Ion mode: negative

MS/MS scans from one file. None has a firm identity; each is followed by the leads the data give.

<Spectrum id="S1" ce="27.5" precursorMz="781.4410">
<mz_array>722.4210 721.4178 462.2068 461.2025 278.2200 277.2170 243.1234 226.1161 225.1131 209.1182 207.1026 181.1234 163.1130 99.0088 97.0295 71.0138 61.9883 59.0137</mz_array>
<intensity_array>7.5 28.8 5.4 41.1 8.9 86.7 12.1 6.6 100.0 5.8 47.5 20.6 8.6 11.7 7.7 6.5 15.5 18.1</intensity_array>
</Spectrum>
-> Tentative composition C41H65O14-.
Peak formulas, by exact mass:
- m/z 59.0137 C2H3O2-
- m/z 71.0138 C3H3O2-
- m/z 97.0295 C5H5O2-
- m/z 99.0088 C4H3O3-
- m/z 163.1130 C11H15O-
- m/z 181.1234 C11H17O2-
- m/z 207.1026 C12H15O3-
- m/z 209.1182 C12H17O3-
- m/z 225.1131 C12H17O4-
- m/z 243.1234 C12H19O5-
- m/z 277.2170 C18H29O2-
- m/z 461.2025 C21H33O11-
- m/z 721.4178 C39H61O12- (C2H4O2 lost)

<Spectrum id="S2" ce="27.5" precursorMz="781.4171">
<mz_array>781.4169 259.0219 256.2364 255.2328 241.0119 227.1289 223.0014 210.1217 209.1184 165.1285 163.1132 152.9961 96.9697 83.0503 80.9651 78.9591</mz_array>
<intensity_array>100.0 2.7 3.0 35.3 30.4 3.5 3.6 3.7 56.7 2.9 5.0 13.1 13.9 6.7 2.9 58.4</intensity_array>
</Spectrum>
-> Likely the lipid PI 28:2;O2 (C37H67O15P, [M-H]-).
Peak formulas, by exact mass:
- m/z 78.9591 O3P-
- m/z 83.0503 C5H7O-
- m/z 96.9697 H2O4P-
- m/z 152.9961 C3H6O5P-
- m/z 163.1132 C11H15O-
- m/z 165.1285 C11H17O-
- m/z 209.1184 C12H17O3-
- m/z 223.0014 C6H8O7P-
- m/z 227.1289 C12H19O4-
- m/z 241.0119 C6H10O8P-
- m/z 255.2328 C16H31O2-
- m/z 259.0219 C6H12O9P-
- m/z 781.4169 C37H66O15P- precursor

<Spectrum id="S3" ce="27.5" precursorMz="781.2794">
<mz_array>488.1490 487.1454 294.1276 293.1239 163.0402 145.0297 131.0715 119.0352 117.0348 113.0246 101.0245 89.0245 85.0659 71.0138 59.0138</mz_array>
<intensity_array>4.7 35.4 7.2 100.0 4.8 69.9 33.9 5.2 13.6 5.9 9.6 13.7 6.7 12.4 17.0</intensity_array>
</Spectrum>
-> Low-mass fragments fit 131.0715 C6H11O3-, 119.0352 C4H7O4-, 113.0246 C5H5O3-, 101.0245 C4H5O3-, 89.0245 C3H5O3-, 85.0659 C5H9O-, 71.0138 C3H3O2-, 59.0138 C2H3O2-. No confident formula. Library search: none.

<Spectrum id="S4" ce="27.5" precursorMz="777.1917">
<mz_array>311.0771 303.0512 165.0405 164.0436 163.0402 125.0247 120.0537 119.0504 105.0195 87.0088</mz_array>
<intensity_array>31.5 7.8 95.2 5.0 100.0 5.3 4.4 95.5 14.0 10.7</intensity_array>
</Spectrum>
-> Low-mass fragments fit 125.0247 C6H5O3-, 105.0195 C3H5O4-, 87.0088 C3H3O3-. No confident formula. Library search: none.

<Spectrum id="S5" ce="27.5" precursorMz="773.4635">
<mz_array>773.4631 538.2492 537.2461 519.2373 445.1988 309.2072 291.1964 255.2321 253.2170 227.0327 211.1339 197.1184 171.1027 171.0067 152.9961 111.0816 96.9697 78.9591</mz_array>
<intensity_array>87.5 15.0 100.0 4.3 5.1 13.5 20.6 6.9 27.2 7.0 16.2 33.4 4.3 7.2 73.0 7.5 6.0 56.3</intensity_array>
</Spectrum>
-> Tentative composition C40H70O12P-.
Peak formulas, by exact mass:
- m/z 78.9591 O3P-
- m/z 96.9697 H2O4P-
- m/z 111.0816 C7H11O-
- m/z 152.9961 C3H6O5P-
- m/z 171.0067 C3H8O6P-
- m/z 171.1027 C9H15O3-
- m/z 197.1184 C11H17O3-
- m/z 211.1339 C12H19O3-
- m/z 227.0327 C6H12O7P-
- m/z 253.2170 C16H29O2-
- m/z 291.1964 C18H27O3-
- m/z 309.2072 C18H29O4-
- m/z 445.1988 C21H34O8P-
- m/z 519.2373 C24H40O10P-
- m/z 537.2461 C24H42O11P-
- m/z 773.4631 C40H70O12P- precursor

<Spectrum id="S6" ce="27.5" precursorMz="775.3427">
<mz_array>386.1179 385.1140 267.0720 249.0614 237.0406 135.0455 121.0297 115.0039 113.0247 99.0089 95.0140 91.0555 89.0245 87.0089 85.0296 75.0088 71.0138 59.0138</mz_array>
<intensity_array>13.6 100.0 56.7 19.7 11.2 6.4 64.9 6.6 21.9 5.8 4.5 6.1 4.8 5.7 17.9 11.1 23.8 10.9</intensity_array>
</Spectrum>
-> Low-mass fragments fit 115.0039 C4H3O4-, 113.0247 C5H5O3-, 99.0089 C4H3O3-, 91.0555 C7H7-, 87.0089 C3H3O3-, 85.0296 C4H5O2-, 75.0088 C2H3O3-, 71.0138 C3H3O2-, 59.0138 C2H3O2-. Often a marker: 113.0247 (hexuronic acid or hexose fragment); isomers are possible. No confident formula. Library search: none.

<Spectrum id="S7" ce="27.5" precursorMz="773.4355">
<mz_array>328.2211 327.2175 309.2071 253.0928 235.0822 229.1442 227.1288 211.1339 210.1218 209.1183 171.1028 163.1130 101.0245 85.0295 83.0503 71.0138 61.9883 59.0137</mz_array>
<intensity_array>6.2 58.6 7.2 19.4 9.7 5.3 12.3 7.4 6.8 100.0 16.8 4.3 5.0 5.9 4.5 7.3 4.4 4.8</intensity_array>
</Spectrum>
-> Tentative composition C39H65O15-.
Peak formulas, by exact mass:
- m/z 59.0137 C2H3O2-
- m/z 71.0138 C3H3O2-
- m/z 83.0503 C5H7O-
- m/z 85.0295 C4H5O2-
- m/z 101.0245 C4H5O3-
- m/z 163.1130 C11H15O-
- m/z 171.1028 C9H15O3-
- m/z 209.1183 C12H17O3-
- m/z 211.1339 C12H19O3-
- m/z 227.1288 C12H19O4-
- m/z 229.1442 C12H21O4-
- m/z 235.0822 C9H15O7-
- m/z 253.0928 C9H17O8-
- m/z 309.2071 C18H29O4-
- m/z 327.2175 C18H31O5-

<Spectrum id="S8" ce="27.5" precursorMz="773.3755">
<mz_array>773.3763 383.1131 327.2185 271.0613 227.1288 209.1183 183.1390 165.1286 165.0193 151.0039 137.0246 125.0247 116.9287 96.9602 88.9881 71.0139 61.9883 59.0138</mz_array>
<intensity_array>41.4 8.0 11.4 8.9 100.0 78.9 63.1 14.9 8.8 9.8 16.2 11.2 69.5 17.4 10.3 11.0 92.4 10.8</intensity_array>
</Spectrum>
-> Low-mass fragments fit 165.1286 C11H17O-, 125.0247 C6H5O3-, 71.0139 C3H3O2-, 59.0138 C2H3O2-. No confident formula. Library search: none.

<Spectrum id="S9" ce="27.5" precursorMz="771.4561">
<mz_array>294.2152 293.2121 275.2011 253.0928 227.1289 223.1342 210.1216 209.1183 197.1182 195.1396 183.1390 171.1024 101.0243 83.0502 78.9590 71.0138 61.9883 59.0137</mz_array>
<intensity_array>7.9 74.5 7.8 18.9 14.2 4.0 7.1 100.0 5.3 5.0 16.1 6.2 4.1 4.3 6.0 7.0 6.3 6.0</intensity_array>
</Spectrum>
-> Low-mass fragments fit 71.0138 C3H3O2-, 59.0137 C2H3O2-. No confident formula. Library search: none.

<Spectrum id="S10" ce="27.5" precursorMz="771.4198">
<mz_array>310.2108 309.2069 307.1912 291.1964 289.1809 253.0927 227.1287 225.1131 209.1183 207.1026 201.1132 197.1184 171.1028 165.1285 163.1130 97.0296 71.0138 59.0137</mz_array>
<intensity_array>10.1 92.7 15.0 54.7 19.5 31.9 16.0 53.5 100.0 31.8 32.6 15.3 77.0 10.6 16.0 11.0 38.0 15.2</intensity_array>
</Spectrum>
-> Tentative composition C39H63O15-.
Peak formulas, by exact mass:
- m/z 59.0137 C2H3O2-
- m/z 71.0138 C3H3O2-
- m/z 97.0296 C5H5O2-
- m/z 163.1130 C11H15O-
- m/z 165.1285 C11H17O-
- m/z 171.1028 C9H15O3-
- m/z 197.1184 C11H17O3-
- m/z 201.1132 C10H17O4-
- m/z 207.1026 C12H15O3-
- m/z 209.1183 C12H17O3-
- m/z 225.1131 C12H17O4-
- m/z 227.1287 C12H19O4-
- m/z 253.0927 C9H17O8-
- m/z 289.1809 C18H25O3-
- m/z 291.1964 C18H27O3-
- m/z 307.1912 C18H27O4-
- m/z 309.2069 C18H29O4-

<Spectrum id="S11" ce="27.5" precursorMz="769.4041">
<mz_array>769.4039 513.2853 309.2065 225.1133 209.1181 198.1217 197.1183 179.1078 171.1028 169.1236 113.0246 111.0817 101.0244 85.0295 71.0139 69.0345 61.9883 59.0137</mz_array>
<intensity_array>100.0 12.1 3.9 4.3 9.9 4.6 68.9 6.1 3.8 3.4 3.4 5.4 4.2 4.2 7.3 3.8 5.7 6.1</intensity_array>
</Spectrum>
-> Low-mass fragments fit 171.1028 C9H15O3-, 111.0817 C7H11O-, 101.0244 C4H5O3-, 85.0295 C4H5O2-, 71.0139 C3H3O2-, 69.0345 C4H5O-, 59.0137 C2H3O2-. No confident formula. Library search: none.

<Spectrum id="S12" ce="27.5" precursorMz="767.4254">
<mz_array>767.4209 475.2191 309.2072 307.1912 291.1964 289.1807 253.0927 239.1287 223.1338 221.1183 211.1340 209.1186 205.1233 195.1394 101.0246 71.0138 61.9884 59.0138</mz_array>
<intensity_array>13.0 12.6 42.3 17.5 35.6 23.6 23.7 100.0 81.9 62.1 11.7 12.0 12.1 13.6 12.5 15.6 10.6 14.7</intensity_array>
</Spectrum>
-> Tentative composition C40H63O14-.
Peak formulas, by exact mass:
- m/z 59.0138 C2H3O2-
- m/z 71.0138 C3H3O2-
- m/z 101.0246 C4H5O3-
- m/z 195.1394 C12H19O2-
- m/z 205.1233 C13H17O2-
- m/z 209.1186 C12H17O3-
- m/z 211.1340 C12H19O3-
- m/z 221.1183 C13H17O3-
- m/z 223.1338 C13H19O3-
- m/z 239.1287 C13H19O4-
- m/z 253.0927 C9H17O8-
- m/z 289.1807 C18H25O3-
- m/z 291.1964 C18H27O3-
- m/z 307.1912 C18H27O4-
- m/z 309.2072 C18H29O4-
- m/z 475.2191 C22H35O11-
- m/z 767.4209 C40H63O14- precursor

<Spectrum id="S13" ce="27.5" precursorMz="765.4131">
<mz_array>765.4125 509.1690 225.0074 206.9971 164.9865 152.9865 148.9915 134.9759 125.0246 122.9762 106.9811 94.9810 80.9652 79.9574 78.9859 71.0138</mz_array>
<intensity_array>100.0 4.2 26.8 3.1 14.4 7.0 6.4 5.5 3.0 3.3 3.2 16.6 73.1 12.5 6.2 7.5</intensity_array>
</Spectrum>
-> Tentative composition C37H65O14S-.
Peak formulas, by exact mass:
- m/z 71.0138 C3H3O2-
- m/z 78.9859 CH3O2S-
- m/z 80.9652 HO3S-
- m/z 94.9810 CH3O3S-
- m/z 106.9811 C2H3O3S-
- m/z 122.9762 C2H3O4S-
- m/z 125.0246 C6H5O3-
- m/z 134.9759 C3H3O4S-
- m/z 148.9915 C4H5O4S-
- m/z 152.9865 C3H5O5S-
- m/z 164.9865 C4H5O5S-
- m/z 206.9971 C6H7O6S-
- m/z 225.0074 C6H9O7S-
- m/z 509.1690 C21H33O12S-
- m/z 765.4125 C37H65O14S- precursor

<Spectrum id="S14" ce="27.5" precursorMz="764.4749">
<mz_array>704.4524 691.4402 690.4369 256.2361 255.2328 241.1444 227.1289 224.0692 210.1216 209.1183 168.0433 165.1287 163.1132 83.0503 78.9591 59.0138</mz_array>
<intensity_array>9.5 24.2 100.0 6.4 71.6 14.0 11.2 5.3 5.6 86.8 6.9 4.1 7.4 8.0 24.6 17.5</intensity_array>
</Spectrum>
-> A weak lead: PC 28:2;O2, C36H68NO10P, [M+CH3COO]-.
Peak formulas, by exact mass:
- m/z 59.0138 C2H3O2-
- m/z 78.9591 O3P-
- m/z 83.0503 C5H7O-
- m/z 163.1132 C11H15O-
- m/z 165.1287 C11H17O-
- m/z 168.0433 C4H11NO4P-
- m/z 209.1183 C12H17O3-
- m/z 224.0692 C7H15NO5P-
- m/z 227.1289 C12H19O4-
- m/z 241.1444 C13H21O4-
- m/z 255.2328 C16H31O2-
- m/z 690.4369 C35H65NO10P- (C3H6O2 lost)
- m/z 704.4524 C36H67NO10P- (C2H4O2 lost)

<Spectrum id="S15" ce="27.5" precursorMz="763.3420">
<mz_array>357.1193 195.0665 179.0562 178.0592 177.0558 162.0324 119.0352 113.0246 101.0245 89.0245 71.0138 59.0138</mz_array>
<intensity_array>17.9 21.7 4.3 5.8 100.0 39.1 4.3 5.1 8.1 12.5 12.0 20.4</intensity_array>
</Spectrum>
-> Low-mass fragments fit 113.0246 C5H5O3-, 101.0245 C4H5O3-, 89.0245 C3H5O3-, 71.0138 C3H3O2-, 59.0138 C2H3O2-. No confident formula. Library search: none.
